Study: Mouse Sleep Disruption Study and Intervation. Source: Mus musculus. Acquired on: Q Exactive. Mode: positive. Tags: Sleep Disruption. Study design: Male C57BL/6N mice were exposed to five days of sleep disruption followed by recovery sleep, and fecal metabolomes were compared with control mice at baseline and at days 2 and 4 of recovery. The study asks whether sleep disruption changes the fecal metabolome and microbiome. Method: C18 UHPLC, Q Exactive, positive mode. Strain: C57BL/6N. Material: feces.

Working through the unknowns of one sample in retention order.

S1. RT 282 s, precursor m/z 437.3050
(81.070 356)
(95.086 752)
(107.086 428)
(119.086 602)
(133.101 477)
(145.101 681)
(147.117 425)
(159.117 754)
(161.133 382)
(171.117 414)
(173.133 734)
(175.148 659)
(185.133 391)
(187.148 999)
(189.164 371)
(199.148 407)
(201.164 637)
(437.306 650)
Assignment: Best ion formula, uncertain: C27H42NaO3+. Another ion of the same compound would help confirm this. (p = 0.76).
Fragment ions: 437.306 = C27H42NaO3+ (precursor); 201.164 = C15H21+; 199.148 = C15H19+; 189.164 = C14H21+; 187.148 = C14H19+; 185.133 = C14H17+; 175.148 = C13H19+; 173.133 = C13H17+; 171.117 = C13H15+; 161.133 = C12H17+; 159.117 = C12H15+; 147.117 = C11H15+; 145.101 = C11H13+; 133.101 = C10H13+; 119.086 = C9H11+; 107.086 = C8H11+; 95.086 = C7H11+; 81.070 = C6H9+

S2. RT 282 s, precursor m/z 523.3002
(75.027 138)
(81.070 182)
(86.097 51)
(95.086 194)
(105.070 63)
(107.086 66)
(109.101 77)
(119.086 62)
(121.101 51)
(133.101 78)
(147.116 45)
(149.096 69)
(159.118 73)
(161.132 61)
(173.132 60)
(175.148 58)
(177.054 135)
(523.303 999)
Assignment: Small ions: 173.132 C13H17+, 161.132 C12H17+, 159.118 C12H15+, 147.116 C11H15+, 133.101 C10H13+, 121.101 C9H13+, 119.086 C9H11+, 109.101 C8H13+, 107.086 C8H11+, 105.070 C8H9+, 95.086 C7H11+, 86.097 C5H12N+, 81.070 C6H9+. Formula: undetermined. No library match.

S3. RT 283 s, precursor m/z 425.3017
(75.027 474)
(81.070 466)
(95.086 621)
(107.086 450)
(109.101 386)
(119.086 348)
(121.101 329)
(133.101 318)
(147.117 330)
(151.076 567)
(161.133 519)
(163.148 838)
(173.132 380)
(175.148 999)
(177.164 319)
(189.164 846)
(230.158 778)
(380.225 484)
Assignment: Likely formula C28H40O3 ([M+H]+, ion C28H41O3+). (p = 0.85).
Fragment ions: 189.164 = C14H21+; 177.164 = C13H21+; 175.148 = C13H19+; 173.132 = C13H17+; 163.148 = C12H19+; 161.133 = C12H17+; 151.076 = C9H11O2+; 147.117 = C11H15+; 133.101 = C10H13+; 121.101 = C9H13+; 119.086 = C9H11+; 109.101 = C8H13+; 107.086 = C8H11+; 95.086 = C7H11+; 81.070 = C6H9+

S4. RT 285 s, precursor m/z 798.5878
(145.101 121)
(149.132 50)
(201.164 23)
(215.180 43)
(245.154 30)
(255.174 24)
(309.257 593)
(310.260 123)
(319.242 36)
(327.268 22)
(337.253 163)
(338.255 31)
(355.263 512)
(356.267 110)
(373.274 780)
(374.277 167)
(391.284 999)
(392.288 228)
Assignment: [2M+NH4]+ of C24H38O4; probably 12-Ketolithocholic acid, CC(CCC(=O)O)C1CCC2C3CCC4CC(O)CCC4(C)C3CC(=O)C12C or a near isomer. Likely class: Steroids and steroid derivatives. Another ion of the same compound would help confirm this. (p = 0.78).
Fragment ions: 391.284 = C24H39O4+; 373.274 = C24H37O3+; 355.263 = C24H35O2+; 337.253 = C24H33O+; 309.257 = C23H33+; 215.180 = C16H23+; 149.132 = C11H17+; 145.101 = C11H13+

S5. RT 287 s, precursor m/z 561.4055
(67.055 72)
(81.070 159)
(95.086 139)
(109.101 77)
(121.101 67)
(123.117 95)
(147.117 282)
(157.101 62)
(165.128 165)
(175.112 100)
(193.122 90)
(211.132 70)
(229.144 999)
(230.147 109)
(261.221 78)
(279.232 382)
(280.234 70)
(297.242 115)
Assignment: Small ions: 157.101 C12H13+, 147.117 C11H15+, 123.117 C9H15+, 121.101 C9H13+, 109.101 C8H13+, 95.086 C7H11+, 81.070 C6H9+, 67.055 C5H7+. Formula: undetermined. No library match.

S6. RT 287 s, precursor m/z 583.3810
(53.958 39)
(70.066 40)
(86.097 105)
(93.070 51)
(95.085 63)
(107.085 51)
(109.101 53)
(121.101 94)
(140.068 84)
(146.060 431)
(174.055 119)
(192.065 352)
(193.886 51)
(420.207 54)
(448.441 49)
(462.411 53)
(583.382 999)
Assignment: Small ions: 121.101 C9H13+, 109.101 C8H13+, 107.085 C8H11+, 95.085 C7H11+, 93.070 C7H9+, 86.097 C5H12N+, 70.066 C4H8N+. Formula: undetermined. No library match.

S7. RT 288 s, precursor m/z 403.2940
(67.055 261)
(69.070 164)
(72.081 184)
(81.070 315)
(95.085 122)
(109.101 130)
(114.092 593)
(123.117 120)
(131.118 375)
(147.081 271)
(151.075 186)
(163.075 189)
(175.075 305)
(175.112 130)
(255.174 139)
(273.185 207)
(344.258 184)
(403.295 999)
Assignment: Best ion formula, uncertain: C24H39N2O3+. (p = 0.52).
Fragment ions: 403.295 = C24H39N2O3+ (precursor); 344.258 = C22H34NO2+; 273.185 = C18H25O2+; 255.174 = C18H23O+; 175.112 = C12H15O+; 175.075 = C11H11O2+; 163.075 = C10H11O2+; 151.075 = C9H11O2+; 147.081 = C10H11O+; 131.118 = C6H15N2O+; 123.117 = C9H15+; 114.092 = C6H12NO+; 109.101 = C8H13+; 95.085 = C7H11+; 81.070 = C6H9+; 72.081 = C4H10N+; 69.070 = C5H9+; 67.055 = C5H7+

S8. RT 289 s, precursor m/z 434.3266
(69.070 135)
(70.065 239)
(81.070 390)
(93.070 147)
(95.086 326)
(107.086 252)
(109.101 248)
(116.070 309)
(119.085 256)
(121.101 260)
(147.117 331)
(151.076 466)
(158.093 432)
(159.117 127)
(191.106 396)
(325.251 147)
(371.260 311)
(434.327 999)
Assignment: Composition C26H44NO4+; not identified further. This scan alone may not settle the call. (p = 0.98).
Fragment ions: 434.327 = C26H44NO4+ (precursor); 371.260 = C24H35O3+; 325.251 = C23H33O+; 191.106 = C12H15O2+; 159.117 = C12H15+; 151.076 = C9H11O2+; 147.117 = C11H15+; 121.101 = C9H13+; 119.085 = C9H11+; 109.101 = C8H13+; 107.086 = C8H11+; 95.086 = C7H11+; 93.070 = C7H9+; 81.070 = C6H9+; 69.070 = C5H9+

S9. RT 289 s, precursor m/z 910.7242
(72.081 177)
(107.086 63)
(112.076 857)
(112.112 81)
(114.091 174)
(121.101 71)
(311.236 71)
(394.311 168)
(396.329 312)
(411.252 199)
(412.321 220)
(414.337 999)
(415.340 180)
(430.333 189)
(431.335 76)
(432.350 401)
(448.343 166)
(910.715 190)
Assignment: Small ions: 121.101 C9H13+, 112.112 C7H14N+, 107.086 C8H11+, 72.081 C4H10N+. Formula: undetermined. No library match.

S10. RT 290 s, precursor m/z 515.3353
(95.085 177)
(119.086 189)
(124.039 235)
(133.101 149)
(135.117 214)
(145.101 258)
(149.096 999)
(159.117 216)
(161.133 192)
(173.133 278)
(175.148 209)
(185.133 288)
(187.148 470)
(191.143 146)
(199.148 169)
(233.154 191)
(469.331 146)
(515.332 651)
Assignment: Neutral losses: CH2O2 to 469.331. Ranked ion formulas (unconfirmed): C31H47O6+ 0.81; C29H48NaO6+ 0.15. If right, neutral C31H46O6, [M+H]+. If C31H47O6+: peaks explained: 469.331 C30H45O4+, 233.154 C15H21O2+, 199.148 C15H19+, 191.143 C13H19O+, 187.148 C14H19+, 185.133 C14H17+, 175.148 C13H19+, 173.133 C13H17+, 161.133 C12H17+, 159.117 C12H15+, 149.096 C10H13O+, 145.101 C11H13+, 135.117 C10H15+, 133.101 C10H13+, 119.086 C9H11+, 95.085 C7H11+. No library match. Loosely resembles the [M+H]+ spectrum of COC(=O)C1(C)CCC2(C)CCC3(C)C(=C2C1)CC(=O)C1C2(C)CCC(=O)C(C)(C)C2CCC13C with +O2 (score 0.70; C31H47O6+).

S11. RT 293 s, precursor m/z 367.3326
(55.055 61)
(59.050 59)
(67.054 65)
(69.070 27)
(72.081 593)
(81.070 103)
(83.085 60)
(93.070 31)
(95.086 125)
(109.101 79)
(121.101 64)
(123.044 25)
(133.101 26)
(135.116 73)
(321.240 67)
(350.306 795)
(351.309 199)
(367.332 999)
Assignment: Tentatively the lipid FA 18:2;O amide of putrescine (C22H42N2O2, [M+H]+). (p = 0.69).
Fragment ions: 367.332 = C22H43N2O2+ (precursor); 350.306 = C22H40NO2+; 135.116 = C10H15+; 121.101 = C9H13+; 109.101 = C8H13+; 95.086 = C7H11+; 83.085 = C6H11+; 81.070 = C6H9+; 72.081 = C4H10N+; 67.054 = C5H7+; 59.050 = C3H7O+; 55.055 = C4H7+

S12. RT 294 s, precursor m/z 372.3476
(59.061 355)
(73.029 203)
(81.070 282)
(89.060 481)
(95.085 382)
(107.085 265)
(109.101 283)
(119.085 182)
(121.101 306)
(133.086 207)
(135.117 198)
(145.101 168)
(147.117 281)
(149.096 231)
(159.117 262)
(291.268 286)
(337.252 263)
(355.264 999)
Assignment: Small ions: 159.117 C12H15+, 147.117 C11H15+, 145.101 C11H13+, 135.117 C10H15+, 121.101 C9H13+, 119.085 C9H11+, 109.101 C8H13+, 107.085 C8H11+, 95.085 C7H11+, 89.060 C4H9O2+, 81.070 C6H9+, 73.029 C3H5O2+, 59.061 C2H7N2+. Formula: undetermined. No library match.

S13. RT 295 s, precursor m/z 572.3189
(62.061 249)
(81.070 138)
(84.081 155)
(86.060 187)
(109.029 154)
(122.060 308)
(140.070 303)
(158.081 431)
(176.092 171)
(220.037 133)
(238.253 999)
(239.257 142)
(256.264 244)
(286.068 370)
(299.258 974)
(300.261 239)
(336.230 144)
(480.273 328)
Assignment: Small ions: 86.060 C4H8NO+, 84.081 C5H10N+, 81.070 C6H9+, 62.061 C2H8NO+. Formula: undetermined. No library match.

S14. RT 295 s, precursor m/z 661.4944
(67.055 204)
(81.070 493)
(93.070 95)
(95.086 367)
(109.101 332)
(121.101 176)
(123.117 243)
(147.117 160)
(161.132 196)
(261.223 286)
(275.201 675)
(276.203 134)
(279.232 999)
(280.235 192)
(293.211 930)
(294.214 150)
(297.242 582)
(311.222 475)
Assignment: Small ions: 161.132 C12H17+, 147.117 C11H15+, 123.117 C9H15+, 121.101 C9H13+, 109.101 C8H13+, 95.086 C7H11+, 93.070 C7H9+, 81.070 C6H9+, 67.055 C5H7+. Formula: undetermined. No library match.

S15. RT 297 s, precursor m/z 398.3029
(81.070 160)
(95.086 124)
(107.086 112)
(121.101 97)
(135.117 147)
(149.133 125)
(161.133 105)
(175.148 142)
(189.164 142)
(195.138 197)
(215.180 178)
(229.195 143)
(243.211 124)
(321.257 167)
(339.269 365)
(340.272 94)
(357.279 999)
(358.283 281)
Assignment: Best ion formula, uncertain: C26H40NO2+. (p = 0.65).
Ranked candidates for C26H43NO4 [M+H-2H2O]+: CC(=O)NC1CC2CC(O)CCC2(C)C2CCC3(C)C(C(C)CCC(=O)O)CCC3C12, p=10%; CC(=O)NC1CCC2(C)C(C1)CC(O)C1C2CCC2(C)C(C(C)CCC(=O)O)CCC12 (in silico), p=7%; other, p=83%
Fragment ions: 357.279 = C24H37O2+; 339.269 = C24H35O+; 321.257 = C24H33+; 243.211 = C18H27+; 229.195 = C17H25+; 215.180 = C16H23+; 195.138 = C12H19O2+; 189.164 = C14H21+; 175.148 = C13H19+; 161.133 = C12H17+; 149.133 = C11H17+; 135.117 = C10H15+; 121.101 = C9H13+; 107.086 = C8H11+; 95.086 = C7H11+; 81.070 = C6H9+

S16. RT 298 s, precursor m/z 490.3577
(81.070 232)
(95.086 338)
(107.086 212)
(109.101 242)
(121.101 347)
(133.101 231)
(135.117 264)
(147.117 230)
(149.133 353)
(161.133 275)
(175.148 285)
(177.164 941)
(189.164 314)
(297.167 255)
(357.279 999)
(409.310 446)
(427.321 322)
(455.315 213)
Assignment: Small ions: 161.133 C12H17+, 149.133 C11H17+, 147.117 C11H15+, 135.117 C10H15+, 133.101 C10H13+, 121.101 C9H13+, 109.101 C8H13+, 107.086 C8H11+, 95.086 C7H11+, 81.070 C6H9+. Formula: undetermined. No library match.

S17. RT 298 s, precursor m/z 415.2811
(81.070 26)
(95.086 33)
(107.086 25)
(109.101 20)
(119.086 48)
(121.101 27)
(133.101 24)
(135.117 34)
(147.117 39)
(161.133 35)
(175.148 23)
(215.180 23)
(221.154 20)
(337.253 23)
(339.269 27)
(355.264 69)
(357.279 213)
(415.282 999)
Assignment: [M+Na]+ of C24H40O4; probably ChenoDeoxyCholic acid, CC(CCC(=O)O)C1CCC2C3C(O)CC4CC(O)CCC4(C)C3CCC12C or a near isomer. Likely class: Steroids and steroid derivatives. (p = 0.84).
Ranked candidates for C24H40O4 [M+Na]+: Deoxycholic acid, CC(CCC(=O)O)C1CCC2C3CCC4CC(O)CCC4(C)C3CC(O)C12C, p=30%; CC(CCC(=O)O)C1CCC2C3CCC4CC(O)CCC4(C)C3C(O)CC12C, p=7%; ChenoDeoxyCholic acid, CC(CCC(=O)O)C1CCC2C3C(O)CC4CC(O)CCC4(C)C3CCC12C, p=7%; other, p=56%
Fragment ions: 415.282 = C24H40NaO4+ (precursor); 357.279 = C24H37O2+; 355.264 = C24H35O2+; 339.269 = C24H35O+; 337.253 = C24H33O+; 221.154 = C14H21O2+; 215.180 = C16H23+; 175.148 = C13H19+; 161.133 = C12H17+; 147.117 = C11H15+; 135.117 = C10H15+; 133.101 = C10H13+; 121.101 = C9H13+; 119.086 = C9H11+; 109.101 = C8H13+; 107.086 = C8H11+; 95.086 = C7H11+; 81.070 = C6H9+

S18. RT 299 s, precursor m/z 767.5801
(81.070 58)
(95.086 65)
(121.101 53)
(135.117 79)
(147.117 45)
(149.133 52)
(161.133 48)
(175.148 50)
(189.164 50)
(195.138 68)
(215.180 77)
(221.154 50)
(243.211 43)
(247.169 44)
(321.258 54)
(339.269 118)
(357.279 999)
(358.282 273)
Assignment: [M+H]+ of C48H78O7; a weak lead is CC(CCC(=O)OC1CCC2(C)C(CCC3C2CC(O)C2(C)C(C(C)CCC(=O)O)CCC32)C1)C1CCC2C3CCC4CC(O)CCC4(C)C3CC(O)C12C or something close to it. (p = 0.51).
Fragment ions: 357.279 = C24H37O2+; 339.269 = C24H35O+; 321.258 = C24H33+; 247.169 = C16H23O2+; 243.211 = C18H27+; 221.154 = C14H21O2+; 215.180 = C16H23+; 195.138 = C12H19O2+; 189.164 = C14H21+; 175.148 = C13H19+; 161.133 = C12H17+; 149.133 = C11H17+; 147.117 = C11H15+; 135.117 = C10H15+; 121.101 = C9H13+; 95.086 = C7H11+; 81.070 = C6H9+

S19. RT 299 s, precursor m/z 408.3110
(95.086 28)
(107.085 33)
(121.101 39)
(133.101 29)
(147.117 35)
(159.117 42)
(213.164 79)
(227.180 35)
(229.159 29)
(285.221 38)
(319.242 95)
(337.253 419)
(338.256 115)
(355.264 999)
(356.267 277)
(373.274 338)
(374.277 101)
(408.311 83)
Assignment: [M+NH4]+ of C24H38O4; a weak lead is 7alpha-hydroxy-3-oxo-5beta-cholan-24-oate, CC(CCC(=O)O)C1CCC2C3C(O)CC4CC(=O)CCC4(C)C3CCC12C or something close to it. Likely class: Steroids and steroid derivatives. (p = 0.68).
Ranked candidates for C24H38O4 [M+NH4]+: 7alpha-hydroxy-3-oxo-5beta-cholan-24-oate, CC(CCC(=O)O)C1CCC2C3C(O)CC4CC(=O)CCC4(C)C3CCC12C, p=41%; 12alpha-hydroxy-3-oxo-5beta-cholan-24-oate, CC(CCC(=O)O)C1CCC2C3CCC4CC(=O)CCC4(C)C3CC(O)C12C, p=24%; 3beta-Hydroxy-11-oxo-5beta-cholan-24-oic Acid, CC(CCC(=O)O)C1CCC2C3CCC4CC(O)CCC4(C)C3C(=O)CC12C, p=6%; CC(CCC(=O)O)C1CCC2C3CC(=O)C4CC(O)CCC4(C)C3CCC12C, p=5%; other, p=24%
Fragment ions: 408.311 = C24H42NO4+ (precursor); 373.274 = C24H37O3+; 355.264 = C24H35O2+; 337.253 = C24H33O+; 319.242 = C24H31+; 213.164 = C16H21+; 159.117 = C12H15+

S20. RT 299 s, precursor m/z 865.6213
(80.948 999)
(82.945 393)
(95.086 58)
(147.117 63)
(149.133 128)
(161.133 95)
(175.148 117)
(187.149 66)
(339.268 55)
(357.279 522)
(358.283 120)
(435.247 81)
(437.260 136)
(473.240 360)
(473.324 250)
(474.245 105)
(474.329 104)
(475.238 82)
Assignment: Best ion formula, uncertain: C50H86N2NaO8+. Another ion of the same compound would help confirm this. (p = 0.65).
Fragment ions: 357.279 = C24H37O2+; 187.149 = C14H19+; 175.148 = C13H19+; 161.133 = C12H17+; 149.133 = C11H17+; 147.117 = C11H15+; 95.086 = C7H11+

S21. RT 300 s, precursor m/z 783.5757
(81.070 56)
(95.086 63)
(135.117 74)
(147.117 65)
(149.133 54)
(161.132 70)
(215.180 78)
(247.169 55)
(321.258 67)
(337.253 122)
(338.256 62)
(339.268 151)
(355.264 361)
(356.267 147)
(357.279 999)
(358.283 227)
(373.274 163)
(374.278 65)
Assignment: [M+H]+ of C48H78O8; a weak lead is CC(CCC(=O)O)C1CCC2C3C(O)CC4CC(OC(=O)CCC(C)C5CCC6C7C(O)CC8CC(O)CCC8(C)C7CC(O)C56C)CCC4(C)C3CCC12C or something close to it. (p = 0.51).
Ranked candidates for C48H78O8 [M+H]+: CC(CCC(=O)O)C1CCC2C3C(O)CC4CC(OC(=O)CCC(C)C5CCC6C7C(O)CC8CC(O)CCC8(C)C7CC(O)C56C)CCC4(C)C3CCC12C, p=38%; CC(CCC(=O)OC1CCC2(C)C(C1)CC(O)C1C2CC(O)C2(C)C(C(C)CCC(=O)O)CCC12)C1CCC2C3CCC4CC(O)CCC4(C)C3CC(O)C12C, p=10%; CC(CCC(=O)OC1CCC2(C)C(C1)CC(O)C1C2CC(O)C2(C)C(C(C)CCC(=O)O)CCC12)C1CCC2C3C(O)CC4CC(O)CCC4(C)C3CCC12C, p=7%; other, p=45%
Fragment ions: 373.274 = C24H37O3+; 357.279 = C24H37O2+; 355.264 = C24H35O2+; 339.268 = C24H35O+; 337.253 = C24H33O+; 321.258 = C24H33+; 247.169 = C16H23O2+; 215.180 = C16H23+; 161.132 = C12H17+; 149.133 = C11H17+; 147.117 = C11H15+; 135.117 = C10H15+; 95.086 = C7H11+; 81.070 = C6H9+

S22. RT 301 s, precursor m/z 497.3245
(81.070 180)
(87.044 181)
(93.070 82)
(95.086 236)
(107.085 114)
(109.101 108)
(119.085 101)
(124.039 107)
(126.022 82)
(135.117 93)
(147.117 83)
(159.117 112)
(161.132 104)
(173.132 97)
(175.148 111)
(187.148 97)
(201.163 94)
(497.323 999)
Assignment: Small ions: 161.132 C12H17+, 159.117 C12H15+, 147.117 C11H15+, 135.117 C10H15+, 119.085 C9H11+, 109.101 C8H13+, 107.085 C8H11+, 95.086 C7H11+, 93.070 C7H9+, 87.044 C4H7O2+, 81.070 C6H9+. Ranked ion formulas (unconfirmed): C26H45N2O7+ 0.18. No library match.

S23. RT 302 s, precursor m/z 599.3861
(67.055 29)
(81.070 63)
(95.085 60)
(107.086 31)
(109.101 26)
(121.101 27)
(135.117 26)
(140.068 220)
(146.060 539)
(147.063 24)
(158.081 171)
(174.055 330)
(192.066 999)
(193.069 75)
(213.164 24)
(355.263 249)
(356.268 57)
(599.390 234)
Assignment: Small ions: 95.085 C7H11+, 81.070 C6H9+. Formula: undetermined. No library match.

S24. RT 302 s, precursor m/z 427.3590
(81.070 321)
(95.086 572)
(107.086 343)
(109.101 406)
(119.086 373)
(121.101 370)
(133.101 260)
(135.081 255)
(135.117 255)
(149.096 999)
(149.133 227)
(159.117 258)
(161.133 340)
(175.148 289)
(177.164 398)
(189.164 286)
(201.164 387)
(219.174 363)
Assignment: Small ions: 161.133 C12H17+, 159.117 C12H15+, 149.133 C11H17+, 135.117 C10H15+, 133.101 C10H13+, 121.101 C9H13+, 119.086 C9H11+, 109.101 C8H13+, 107.086 C8H11+, 95.086 C7H11+, 81.070 C6H9+. Formula: undetermined. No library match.

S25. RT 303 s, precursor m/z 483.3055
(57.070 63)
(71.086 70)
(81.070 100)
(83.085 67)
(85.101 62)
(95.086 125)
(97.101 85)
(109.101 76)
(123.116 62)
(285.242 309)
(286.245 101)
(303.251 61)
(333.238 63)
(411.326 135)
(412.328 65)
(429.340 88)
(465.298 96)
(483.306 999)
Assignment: Likely formula C28H44O5 ([M+Na]+, ion C28H44NaO5+). (p = 0.73).
Fragment ions: 483.306 = C28H44NaO5+ (precursor); 465.298 = C28H42NaO4+; 333.238 = C19H34NaO3+; 303.251 = C17H35O4+; 285.242 = C17H33O3+; 123.116 = C9H15+; 109.101 = C8H13+; 97.101 = C7H13+; 95.086 = C7H11+; 85.101 = C6H13+; 83.085 = C6H11+; 81.070 = C6H9+; 71.086 = C5H11+; 57.070 = C4H9+
